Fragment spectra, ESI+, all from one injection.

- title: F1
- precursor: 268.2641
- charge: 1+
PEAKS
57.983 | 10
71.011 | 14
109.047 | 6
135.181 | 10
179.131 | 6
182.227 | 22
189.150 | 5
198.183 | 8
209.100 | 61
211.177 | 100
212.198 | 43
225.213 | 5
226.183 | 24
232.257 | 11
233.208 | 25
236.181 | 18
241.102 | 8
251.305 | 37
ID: Best ion formula, uncertain: C17H34NO+. A better scan would help confirm this. Some main peaks are unassigned, so the spectrum may be mixed. Retention 430 s.

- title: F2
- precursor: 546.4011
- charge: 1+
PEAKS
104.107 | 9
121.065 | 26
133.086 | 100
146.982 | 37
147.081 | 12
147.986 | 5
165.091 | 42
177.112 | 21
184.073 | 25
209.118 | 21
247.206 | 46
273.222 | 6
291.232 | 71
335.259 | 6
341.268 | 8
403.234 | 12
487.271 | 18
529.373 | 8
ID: Tentatively CCCCCCCCCc1ccc(OCCOCCOCCOCCOCCOCCOCCO)cc1 or a related isomer (C29H52O8, [M+NH4]+). Retention 456 s.
Ranked candidates for C29H52O8 [M+NH4]+: CCCCCCCCCc1ccc(OCCOCCOCCOCCOCCOCCOCCO)cc1 (0.21); CCCCCCC(C)(C)c1ccc(OCCOCCOCCOCCOCCOCCOCCO)cc1 (0.17); not listed (0.62)
Assigned peaks: 121.065 C8H9O+; 147.081 C10H11O+; 165.091 C10H13O2+; 184.073 C9H12O4+•; 209.118 C12H17O3+; 247.206 C17H27O+; 273.222 C19H29O+; 291.232 C19H31O2+; 403.234 C20H35O8+ (C9H21N lost); 529.373 C29H53O8+ (NH3 lost)

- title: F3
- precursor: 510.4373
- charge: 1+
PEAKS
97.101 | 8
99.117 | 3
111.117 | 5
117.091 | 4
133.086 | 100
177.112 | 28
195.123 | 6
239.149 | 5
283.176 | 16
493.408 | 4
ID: Tentatively CCCCCCCCCCCCCCCOCCOCCOCCOCCOCCOCCO or a related isomer (C27H56O7, [M+NH4]+). Likely class: Organooxygen compounds. Retention 443 s.
Ranked candidates for C27H56O7 [M+NH4]+: CCCCCCCCCCCCCCCOCCOCCOCCOCCOCCOCCO (0.27); not listed (0.73)
Assigned peaks: 97.101 C7H13+; 111.117 C8H15+; 117.091 C6H13O2+; 195.123 C8H19O5+; 239.149 C10H23O6+; 283.176 C12H27O7+

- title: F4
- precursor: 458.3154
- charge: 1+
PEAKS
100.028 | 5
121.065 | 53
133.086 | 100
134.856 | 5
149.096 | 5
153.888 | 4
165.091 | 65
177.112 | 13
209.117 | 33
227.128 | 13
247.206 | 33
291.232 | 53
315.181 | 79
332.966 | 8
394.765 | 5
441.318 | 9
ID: Small ions: 149.096 C10H13O+, 133.086 C6H13O3+, 121.065 C8H9O+. Commonly read as 133.086 (polyethylene glycol unit), though other structures fit. Retention 438 s.

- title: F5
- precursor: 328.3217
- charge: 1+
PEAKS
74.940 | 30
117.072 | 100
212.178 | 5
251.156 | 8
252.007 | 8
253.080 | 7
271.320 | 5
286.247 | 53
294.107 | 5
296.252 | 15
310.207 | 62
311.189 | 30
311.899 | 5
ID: Best ion formula, uncertain: C20H42NO2+. Some main peaks are unassigned, so the spectrum may be mixed. Retention 468 s.

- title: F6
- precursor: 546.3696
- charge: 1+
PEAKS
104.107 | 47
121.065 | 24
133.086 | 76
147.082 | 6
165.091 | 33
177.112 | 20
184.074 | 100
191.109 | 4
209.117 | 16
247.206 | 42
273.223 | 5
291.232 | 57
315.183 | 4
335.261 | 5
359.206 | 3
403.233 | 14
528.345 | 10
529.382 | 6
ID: Small ions: 133.086 C6H13O3+, 121.065 C8H9O+, 104.107 C5H14NO+. Commonly read as 133.086 (polyethylene glycol unit), 104.107 (choline), though other structures fit. Retention 446 s.

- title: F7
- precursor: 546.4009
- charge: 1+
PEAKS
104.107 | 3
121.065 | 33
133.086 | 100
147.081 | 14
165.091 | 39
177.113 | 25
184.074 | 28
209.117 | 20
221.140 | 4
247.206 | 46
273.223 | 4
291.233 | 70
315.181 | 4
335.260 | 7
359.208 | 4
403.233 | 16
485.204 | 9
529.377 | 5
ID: Tentatively CCCCCCCCCc1ccc(OCCOCCOCCOCCOCCOCCOCCO)cc1 or a related isomer (C29H52O8, [M+NH4]+). Retention 426 s.
Ranked candidates for C29H52O8 [M+NH4]+: CCCCCCCCCc1ccc(OCCOCCOCCOCCOCCOCCOCCO)cc1 (0.21); CCCCCCC(C)(C)c1ccc(OCCOCCOCCOCCOCCOCCOCCO)cc1 (0.17); not listed (0.62)
Assigned peaks: 121.065 C8H9O+; 147.081 C10H11O+; 165.091 C10H13O2+; 184.074 C9H12O4+•; 209.117 C12H17O3+; 247.206 C17H27O+; 291.233 C19H31O2+; 403.233 C20H35O8+ (C9H21N lost)

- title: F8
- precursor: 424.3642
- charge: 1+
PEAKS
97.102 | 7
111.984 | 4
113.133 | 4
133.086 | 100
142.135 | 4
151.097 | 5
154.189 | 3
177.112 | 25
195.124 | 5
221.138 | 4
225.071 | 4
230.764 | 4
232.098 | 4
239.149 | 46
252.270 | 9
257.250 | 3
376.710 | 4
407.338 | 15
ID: Tentatively Laureth-5, CCCCCCCCCCCCOCCOCCOCCOCCOCCO or a related isomer (C22H46O6, [M+NH4]+). Retention 461 s.
Ranked candidates for C22H46O6 [M+NH4]+: Laureth-5, CCCCCCCCCCCCOCCOCCOCCOCCOCCO (0.63); not listed (0.37)
Assigned peaks: 97.102 C7H13+; 151.097 C6H15O4+; 239.149 C10H23O6+ (C12H27N lost); 407.338 C22H47O6+ (NH3 lost)

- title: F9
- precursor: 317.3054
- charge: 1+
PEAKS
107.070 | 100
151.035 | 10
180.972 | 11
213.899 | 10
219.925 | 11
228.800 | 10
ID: Best ion formula, uncertain: C19H41O3+. Retention 433 s.
Assigned peaks: 107.070 C4H11O3+

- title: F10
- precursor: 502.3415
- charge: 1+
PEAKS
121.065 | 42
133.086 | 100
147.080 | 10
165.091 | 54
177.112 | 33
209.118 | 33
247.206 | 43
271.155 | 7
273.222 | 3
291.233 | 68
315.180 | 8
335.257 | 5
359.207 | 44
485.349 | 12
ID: Small ions: 165.091 C10H13O2+, 133.086 C6H13O3+, 121.065 C8H9O+. Commonly read as 133.086 (polyethylene glycol unit), though other structures fit. Retention 446 s.

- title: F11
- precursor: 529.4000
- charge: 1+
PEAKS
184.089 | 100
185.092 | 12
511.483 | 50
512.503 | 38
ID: Best ion formula, uncertain: C32H53N2O4+. Retention 463 s.
Assigned peaks: 184.089 C13H12O+•

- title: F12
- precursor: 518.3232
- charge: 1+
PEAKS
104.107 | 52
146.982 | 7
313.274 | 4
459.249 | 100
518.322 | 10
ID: Probably LPC 16:0, C24H50NO7P, as [M+Na]+. Retention 460 s.
Assigned peaks: 104.107 C5H14NO+; 146.982 C2H5NaO4P+; 313.274 C19H37O3+; 459.249 C21H41NaO7P+ (C3H9N lost); 518.322 C24H50NNaO7P+ precursor

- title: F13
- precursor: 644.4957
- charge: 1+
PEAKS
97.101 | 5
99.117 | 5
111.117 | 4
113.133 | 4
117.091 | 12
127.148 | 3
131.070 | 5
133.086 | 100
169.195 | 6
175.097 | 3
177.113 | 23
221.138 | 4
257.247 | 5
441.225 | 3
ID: Tentatively CCCCCCCCCCCCOCCOCCOCCOCCOCCOCCOCCOCCOCCOCCO or a related isomer (C32H66O11, [M+NH4]+). Retention 430 s.
Ranked candidates for C32H66O11 [M+NH4]+: CCCCCCCCCCCCOCCOCCOCCOCCOCCOCCOCCOCCOCCOCCO (0.69); not listed (0.31)
Assigned peaks: 97.101 C7H13+; 99.117 C7H15+; 111.117 C8H15+; 113.133 C8H17+; 117.091 C6H13O2+; 131.070 C6H11O3+; 133.086 C6H13O3+; 169.195 C12H25+; 177.113 C8H17O4+; 221.138 C10H21O5+; 257.247 C16H33O2+

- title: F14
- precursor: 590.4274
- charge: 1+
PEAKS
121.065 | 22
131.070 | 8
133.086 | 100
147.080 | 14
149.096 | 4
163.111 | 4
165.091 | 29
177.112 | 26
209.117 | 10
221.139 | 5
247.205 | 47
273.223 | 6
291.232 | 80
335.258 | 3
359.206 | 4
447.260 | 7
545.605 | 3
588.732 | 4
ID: Tentatively CCCCCCCCCc1ccc(OCCOCCOCCOCCOCCOCCOCCOCCO)cc1 or a related isomer (C31H56O9, [M+NH4]+). Retention 451 s.
Ranked candidates for C31H56O9 [M+NH4]+: CCCCCCCCCc1ccc(OCCOCCOCCOCCOCCOCCOCCOCCO)cc1 (0.29); CCC(C)CCC(CC)c1ccc(OCCOCCOCCOCCOCCOCCOCCOCCO)cc1 (0.04); CCCCCCC(C)(C)c1ccc(OCCOCCOCCOCCOCCOCCOCCOCCO)cc1 (0.04); CCCCC(CCCC)c1ccc(OCCOCCOCCOCCOCCOCCOCCOCCO)cc1 (0.03); not listed (0.60)
Assigned peaks: 121.065 C8H9O+; 131.070 C6H11O3+; 147.080 C10H11O+; 165.091 C10H13O2+; 209.117 C12H17O3+; 247.205 C17H27O+; 273.223 C19H29O+; 291.232 C19H31O2+; 447.260 C22H39O9+ (C9H21N lost)

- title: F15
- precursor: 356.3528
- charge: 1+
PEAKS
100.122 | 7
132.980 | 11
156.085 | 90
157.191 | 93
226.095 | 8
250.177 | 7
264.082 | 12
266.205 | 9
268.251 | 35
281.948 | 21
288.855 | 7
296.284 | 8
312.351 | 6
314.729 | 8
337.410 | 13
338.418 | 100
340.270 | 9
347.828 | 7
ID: Best ion formula, uncertain: C22H46NO2+. Some main peaks are unassigned, so the spectrum may be mixed. Retention 451 s.

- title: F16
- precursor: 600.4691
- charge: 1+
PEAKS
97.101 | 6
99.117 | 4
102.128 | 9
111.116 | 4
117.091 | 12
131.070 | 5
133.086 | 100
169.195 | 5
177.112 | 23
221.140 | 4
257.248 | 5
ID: [M+NH4]+ of C30H62O10; probably Polidocanol, CCCCCCCCCCCCOCCOCCOCCOCCOCCOCCOCCOCCOCCO or a near isomer. Likely class: Organooxygen compounds. Retention 434 s.
Ranked candidates for C30H62O10 [M+NH4]+: Polidocanol, CCCCCCCCCCCCOCCOCCOCCOCCOCCOCCOCCOCCOCCO (0.75); not listed (0.25)
Assigned peaks: 97.101 C7H13+; 99.117 C7H15+; 111.116 C8H15+; 117.091 C6H13O2+; 131.070 C6H11O3+; 133.086 C6H13O3+; 169.195 C12H25+; 177.112 C8H17O4+; 257.248 C16H33O2+

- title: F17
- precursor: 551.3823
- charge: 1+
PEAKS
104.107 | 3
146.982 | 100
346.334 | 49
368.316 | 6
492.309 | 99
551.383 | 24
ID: Best ion formula, uncertain: C32H52N2NaO4+. This ion alone may not settle the call. Retention 455 s.
Assigned peaks: 346.334 C23H42N2+•; 368.316 C22H42NO3+ (C10H10NNaO lost); 492.309 C29H43NNaO4+ (C3H9N lost); 551.383 C32H52N2NaO4+ precursor

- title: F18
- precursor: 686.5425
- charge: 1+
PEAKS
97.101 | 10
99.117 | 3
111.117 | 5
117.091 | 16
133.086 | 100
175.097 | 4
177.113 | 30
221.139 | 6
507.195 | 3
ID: Tentatively CCCCCCCCCCCCCCCOCCOCCOCCOCCOCCOCCOCCOCCOCCOCCO or a related isomer (C35H72O11, [M+NH4]+). Likely class: Organooxygen compounds. Retention 440 s.
Ranked candidates for C35H72O11 [M+NH4]+: CCCCCCCCCCCCCCCOCCOCCOCCOCCOCCOCCOCCOCCOCCOCCO (0.32); not listed (0.68)
Assigned peaks: 97.101 C7H13+; 111.117 C8H15+; 117.091 C6H13O2+; 133.086 C6H13O3+; 175.097 C8H15O4+; 177.113 C8H17O4+; 221.139 C10H21O5+

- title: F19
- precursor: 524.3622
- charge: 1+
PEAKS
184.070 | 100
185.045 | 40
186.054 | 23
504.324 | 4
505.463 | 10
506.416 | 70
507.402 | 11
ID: Best ion formula, uncertain: C26H53NO7P+. What was isolated is the M+2 isotope of that ion. Retention 464 s.

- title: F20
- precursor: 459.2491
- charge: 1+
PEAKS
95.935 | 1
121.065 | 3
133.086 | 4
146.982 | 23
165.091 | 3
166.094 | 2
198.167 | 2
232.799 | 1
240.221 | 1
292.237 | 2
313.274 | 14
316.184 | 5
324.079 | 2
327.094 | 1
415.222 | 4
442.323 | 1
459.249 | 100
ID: Ion C21H41NaO7P+, likely [M+Na]+ of C21H41O7P; structure open. Likely class: Glycerophospholipids. Retention 466 s.
Ranked candidates for C21H41O7P [M+Na]+: C=COP(=O)(O)OCC(O)COC(=O)CCCCCCCCCCCCCCC (0.25); CCCCCCCCCCCCCCCC(=O)OCC(O)COP1(=O)OCCO1 (in silico) (0.10); not listed (0.65)
Assigned peaks: 121.065 C8H9O+; 133.086 C6H13O3+; 146.982 C2H5NaO4P+; 165.091 C10H13O2+; 313.274 C19H37O3+ (C2H4NaO4P lost); 415.222 C19H37NaO6P+ (C2H4O lost); 459.249 C21H41NaO7P+ precursor

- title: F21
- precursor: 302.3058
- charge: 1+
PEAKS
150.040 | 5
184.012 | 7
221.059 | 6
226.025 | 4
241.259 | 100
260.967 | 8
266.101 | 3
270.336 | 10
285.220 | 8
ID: Composition C18H40NO2+; not identified further. Some main peaks are unassigned, so the spectrum may be mixed. Retention 451 s.

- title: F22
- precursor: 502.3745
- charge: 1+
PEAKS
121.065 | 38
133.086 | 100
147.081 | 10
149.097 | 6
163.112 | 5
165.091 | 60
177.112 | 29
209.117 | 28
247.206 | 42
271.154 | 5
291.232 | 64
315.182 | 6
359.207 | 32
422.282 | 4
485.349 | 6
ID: Tentatively CCCCCCCCCc1ccc(OCCOCCOCCOCCOCCOCCO)cc1 or a related isomer (C27H48O7, [M+NH4]+). Likely class: Benzene and substituted derivatives. Retention 435 s.
Ranked candidates for C27H48O7 [M+NH4]+: CCCCCCCCCc1ccc(OCCOCCOCCOCCOCCOCCO)cc1 (0.37); CCCCCCC(C)(C)c1ccc(OCCOCCOCCOCCOCCOCCO)cc1 (0.29); CCC(C)CCC(CC)c1ccc(OCCOCCOCCOCCOCCOCCO)cc1 (0.04); not listed (0.30)
Assigned peaks: 121.065 C8H9O+; 147.081 C10H11O+; 163.112 C11H15O+; 165.091 C10H13O2+; 209.117 C12H17O3+; 247.206 C17H27O+; 271.154 C14H23O5+; 359.207 C18H31O7+ (C9H21N lost); 485.349 C27H49O7+ (NH3 lost)

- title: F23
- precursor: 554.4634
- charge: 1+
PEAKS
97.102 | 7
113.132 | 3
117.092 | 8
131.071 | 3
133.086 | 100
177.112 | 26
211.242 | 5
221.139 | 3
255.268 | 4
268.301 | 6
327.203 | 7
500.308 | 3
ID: Tentatively CCCCCCCCCCCCCCCOCCOCCOCCOCCOCCOCCOCCO or a related isomer (C29H60O8, [M+NH4]+). Retention 445 s.
Ranked candidates for C29H60O8 [M+NH4]+: CCCCCCCCCCCCCCCOCCOCCOCCOCCOCCOCCOCCO (0.31); not listed (0.69)
Assigned peaks: 97.102 C7H13+; 117.092 C6H13O2+; 211.242 C15H31+; 268.301 C18H38N+

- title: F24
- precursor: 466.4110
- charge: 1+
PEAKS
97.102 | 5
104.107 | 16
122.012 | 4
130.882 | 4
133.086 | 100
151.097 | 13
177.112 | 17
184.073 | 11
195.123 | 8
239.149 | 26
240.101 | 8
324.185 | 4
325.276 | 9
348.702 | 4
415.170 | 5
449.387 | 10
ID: Tentatively CCCCCCCCCCCCCCCOCCOCCOCCOCCOCCO or a related isomer (C25H52O6, [M+NH4]+). Likely class: Organooxygen compounds. Retention 443 s.
Ranked candidates for C25H52O6 [M+NH4]+: CCCCCCCCCCCCCCCOCCOCCOCCOCCOCCO (0.53); not listed (0.47)
Assigned peaks: 97.102 C7H13+; 151.097 C6H15O4+; 195.123 C8H19O5+; 239.149 C10H23O6+

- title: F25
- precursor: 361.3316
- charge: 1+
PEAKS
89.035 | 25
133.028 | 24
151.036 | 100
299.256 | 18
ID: Composition C21H45O4+; not identified further. A better scan would help confirm this. Some main peaks are unassigned, so the spectrum may be mixed. Retention 438 s.

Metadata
Source: Homo sapiens
Instrument: LTQ Orbitrap Velos
Preparation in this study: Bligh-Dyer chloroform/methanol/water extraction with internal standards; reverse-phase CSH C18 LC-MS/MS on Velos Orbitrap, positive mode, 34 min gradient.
Sample: material: cells; time: 48 h; strain: HEK293T; treatment: viral protein orf10 plasmid
Project: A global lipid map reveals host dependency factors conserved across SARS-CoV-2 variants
